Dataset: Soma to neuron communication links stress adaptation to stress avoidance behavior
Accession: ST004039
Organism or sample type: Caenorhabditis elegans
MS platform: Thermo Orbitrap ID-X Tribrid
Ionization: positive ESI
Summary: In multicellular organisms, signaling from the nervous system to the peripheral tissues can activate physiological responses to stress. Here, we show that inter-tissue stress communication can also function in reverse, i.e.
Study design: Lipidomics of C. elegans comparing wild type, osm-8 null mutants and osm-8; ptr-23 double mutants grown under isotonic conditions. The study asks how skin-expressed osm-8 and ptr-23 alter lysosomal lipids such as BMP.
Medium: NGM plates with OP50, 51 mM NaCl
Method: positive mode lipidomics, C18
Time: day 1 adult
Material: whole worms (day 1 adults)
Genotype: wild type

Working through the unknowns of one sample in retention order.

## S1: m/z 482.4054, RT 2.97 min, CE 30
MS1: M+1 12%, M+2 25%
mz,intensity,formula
88.112,23,
89.060,85,
133.087,100,
177.112,23,
184.073,26,
283.176,35,C12H27O7+
447.382,15,
Identity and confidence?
Ion formula probably C25H56NO7+.

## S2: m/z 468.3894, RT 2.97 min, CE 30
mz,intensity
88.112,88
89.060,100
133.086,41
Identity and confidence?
Ion formula probably C24H54NO7+. A better scan would help confirm this. The spectrum may be mixed.

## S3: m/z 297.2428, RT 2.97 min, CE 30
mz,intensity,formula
56.011,61,
69.070,68,C5H9+
91.085,59,
93.965,64,
97.102,72,C7H13+
109.101,78,C8H13+
137.097,70,C9H13O+
279.230,100,C18H31O2+
297.242,78,precursor
Which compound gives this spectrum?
Ion formula probably C18H33O3+. The spectrum may be mixed.
Structure candidates for C18H32O3 [M+H]+, most likely first: Pseudopyronine b, CCCCCCCC1CC(O)=C(CCCCCC)C(=O)O1 (0.10); none of these (0.90)

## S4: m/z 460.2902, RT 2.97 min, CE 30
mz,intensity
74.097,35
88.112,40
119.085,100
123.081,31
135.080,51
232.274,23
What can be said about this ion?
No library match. Tentative formulas, best first: C23H42NO8+, score 0.81. Under C23H42NO8+: main product ions: 135.080 C9H11O+, 123.081 C8H11O+, 119.085 C9H11+. The spectrum may be mixed.

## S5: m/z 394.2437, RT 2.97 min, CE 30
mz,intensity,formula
88.112,78,C5H14N+
89.060,67,C4H9O2+
97.065,74,C6H9O+
120.057,100,C8H8O+•
212.814,81,
Identity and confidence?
Ion formula probably C18H36NO8+. Another ion of the same compound would help confirm this. The spectrum may be mixed.

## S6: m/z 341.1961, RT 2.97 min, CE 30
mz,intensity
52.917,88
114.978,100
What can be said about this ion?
Ion formula probably C18H29O6+. A better scan would help confirm this. The spectrum may be mixed.

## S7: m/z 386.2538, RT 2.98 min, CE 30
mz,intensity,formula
88.112,100,C5H14N+
144.960,20,
150.197,19,
190.922,18,
211.849,19,
217.043,21,
What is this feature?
Ion formula probably C20H36NO6+. The spectrum may be mixed.

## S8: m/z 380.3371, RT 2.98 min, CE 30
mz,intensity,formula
85.102,97,C6H13+
88.112,100,
99.044,89,C5H7O2+
133.086,75,
Identity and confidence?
Ion formula probably C20H46NO5+. Likely class: Organooxygen compounds. The spectrum may be mixed.

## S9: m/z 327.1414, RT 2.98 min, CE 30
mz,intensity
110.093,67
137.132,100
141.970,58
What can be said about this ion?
Ion formula probably C14H24NaO7+. Another ion of the same compound would help confirm this. The spectrum may be mixed.

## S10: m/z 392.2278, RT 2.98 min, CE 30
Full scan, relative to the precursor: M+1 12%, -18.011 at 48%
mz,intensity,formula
54.032,37,
81.070,40,C6H9+
83.917,37,
88.112,50,C5H14N+
97.065,98,C6H9O+
99.044,64,C5H7O2+
99.860,38,
113.060,57,C6H9O2+
149.023,100,C8H5O3+
150.026,39,
Which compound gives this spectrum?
Ion formula probably C18H34NO8+. A better scan would help confirm this.

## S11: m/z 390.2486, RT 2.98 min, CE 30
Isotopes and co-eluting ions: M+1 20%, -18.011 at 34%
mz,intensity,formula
88.112,100,C5H14N+
97.065,99,C6H9O+
99.044,77,C5H7O2+
120.899,75,
149.024,85,C8H5O3+
241.980,65,
329.932,71,
333.815,72,
Annotation?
Ion formula probably C19H36NO7+.

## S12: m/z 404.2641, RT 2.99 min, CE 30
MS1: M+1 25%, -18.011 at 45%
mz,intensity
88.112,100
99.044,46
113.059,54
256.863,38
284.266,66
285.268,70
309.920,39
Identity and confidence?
Ion formula probably C20H38NO7+. A better scan would help confirm this.

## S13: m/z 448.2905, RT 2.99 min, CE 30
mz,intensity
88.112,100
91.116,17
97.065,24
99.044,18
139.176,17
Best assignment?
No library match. Tentative formulas, best first: C22H42NO8+, score 0.78. Under C22H42NO8+: fragments: 99.044 C5H7O2+, 97.065 C6H9O+. The spectrum may be mixed.

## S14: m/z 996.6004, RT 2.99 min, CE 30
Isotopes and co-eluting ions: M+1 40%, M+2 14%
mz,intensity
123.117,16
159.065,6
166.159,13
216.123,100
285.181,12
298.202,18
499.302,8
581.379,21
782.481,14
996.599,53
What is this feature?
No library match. No confident formula. Fragments with one fitting formula: 166.159 C11H20N+, 159.065 C7H11O4+, 123.117 C9H15+.

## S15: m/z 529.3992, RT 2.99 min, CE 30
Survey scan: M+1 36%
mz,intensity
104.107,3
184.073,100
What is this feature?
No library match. Tentative formulas, best first: C32H53N2O4+, score 0.47.

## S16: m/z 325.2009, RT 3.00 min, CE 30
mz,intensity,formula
90.992,69,
109.102,69,C8H13+
123.080,100,C8H11O+
131.149,68,
Identity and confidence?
Composition C18H29O5+; not identified further. A better scan would help confirm this. The spectrum may be mixed.
Structure candidates for C18H28O5 [M+H]+, most likely first: C=C(C)OC1OC2OC3(C)CCC4C(C)CCC(C1C)C24OO3 (0.04); CC(=O)CC1OC2OC3(C)CCC4C(C)CCC(C1C)C24OO3 (0.03); C=CCCCC1COCC1OC(=O)CC(C(=O)O)C1CCCC1 (0.03); none of these (0.90)

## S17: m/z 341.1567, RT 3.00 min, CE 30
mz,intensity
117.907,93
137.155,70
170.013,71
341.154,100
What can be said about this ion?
Ion formula probably C15H26NaO7+. Another ion of the same compound would help confirm this. The spectrum may be mixed.

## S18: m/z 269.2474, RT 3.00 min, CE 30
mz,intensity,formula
100.931,57,
109.101,91,C8H13+
123.080,90,C8H11O+
236.934,100,
What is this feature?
Composition C17H33O2+; not identified further. A better scan would help confirm this. The spectrum may be mixed.

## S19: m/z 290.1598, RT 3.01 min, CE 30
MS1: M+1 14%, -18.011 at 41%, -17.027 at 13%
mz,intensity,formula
54.953,17,
127.076,43,C7H11O2+
167.107,18,C10H15O2+
169.086,100,C9H13O3+
185.118,17,C10H17O3+
213.998,20,
227.128,35,C12H19O4+
What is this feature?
Ion C13H24NO6+, likely [M+NH4]+ of C13H20O6; structure open.

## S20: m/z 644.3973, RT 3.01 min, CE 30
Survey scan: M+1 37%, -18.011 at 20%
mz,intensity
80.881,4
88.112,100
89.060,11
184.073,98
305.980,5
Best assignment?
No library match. No confident formula. Fragments with one fitting formula: 89.060 C4H9O2+, 88.112 C5H14N+.

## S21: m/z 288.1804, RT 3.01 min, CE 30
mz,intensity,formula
55.014,12,
60.044,18,C2H6NO+
88.076,26,C4H10NO+
99.020,14,
106.086,100,C4H12NO2+
196.859,14,
227.200,23,
270.280,32,
Best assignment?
Composition C14H26NO5+; not identified further. A better scan would help confirm this. The spectrum may be mixed.

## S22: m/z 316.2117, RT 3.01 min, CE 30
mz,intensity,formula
79.006,49,
102.092,100,C5H12NO+
111.045,68,C6H7O2+
167.167,52,
209.063,48,
312.914,50,
316.211,90,precursor
What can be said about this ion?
Composition C16H30NO5+; not identified further. A better scan would help confirm this. The spectrum may be mixed.

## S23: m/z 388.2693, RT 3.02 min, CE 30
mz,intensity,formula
59.060,24,
88.112,100,C5H14N+
169.086,27,C9H13O3+
218.047,19,
228.908,20,
277.321,20,
Which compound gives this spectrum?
Ion formula probably C20H38NO6+. A better scan would help confirm this. The spectrum may be mixed.

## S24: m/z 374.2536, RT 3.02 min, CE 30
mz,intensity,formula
74.096,72,C4H12N+
88.112,100,C5H14N+
113.059,41,C6H9O2+
241.139,40,
What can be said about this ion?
Ion formula probably C19H36NO6+. The spectrum may be mixed.

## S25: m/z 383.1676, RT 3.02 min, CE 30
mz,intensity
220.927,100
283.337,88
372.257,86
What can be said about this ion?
Ion formula probably C17H28NaO8+. Another ion of the same compound would help confirm this. The spectrum may be mixed.

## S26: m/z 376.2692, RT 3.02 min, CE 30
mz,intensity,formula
88.112,82,C5H14N+
97.064,46,C6H9O+
99.044,100,C5H7O2+
101.060,54,C5H9O2+
113.060,83,C6H9O2+
115.076,48,C6H11O2+
123.081,45,C8H11O+
157.086,51,C8H13O3+
321.211,38,
363.950,41,
What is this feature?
Ion formula probably C19H38NO6+. The spectrum may be mixed.

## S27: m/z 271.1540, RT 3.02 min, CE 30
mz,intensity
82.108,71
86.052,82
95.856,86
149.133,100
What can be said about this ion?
Ion formula probably C14H23O5+. Another ion of the same compound would help confirm this. Much of the strong signal is not assigned to this ion. The spectrum may be mixed.

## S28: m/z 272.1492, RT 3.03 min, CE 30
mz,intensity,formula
111.044,87,C6H7O2+
167.107,100,C10H15O2+
246.108,32,
260.055,32,
Identity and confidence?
Ion formula probably C13H22NO5+. The spectrum may be mixed.

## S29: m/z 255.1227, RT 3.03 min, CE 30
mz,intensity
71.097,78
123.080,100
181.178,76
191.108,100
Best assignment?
Composition C13H19O5+; not identified further. A better scan would help confirm this. The spectrum may be mixed.

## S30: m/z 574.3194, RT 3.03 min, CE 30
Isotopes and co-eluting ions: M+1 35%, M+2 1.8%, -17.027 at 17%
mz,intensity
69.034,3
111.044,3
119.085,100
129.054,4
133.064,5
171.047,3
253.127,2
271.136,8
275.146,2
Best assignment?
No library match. Tentative formulas, best first: C32H48NO6S+, score 0.68. Under C32H48NO6S+: fragments: 271.136 C14H23O3S+, 133.064 C9H9O+, 119.085 C9H11+.
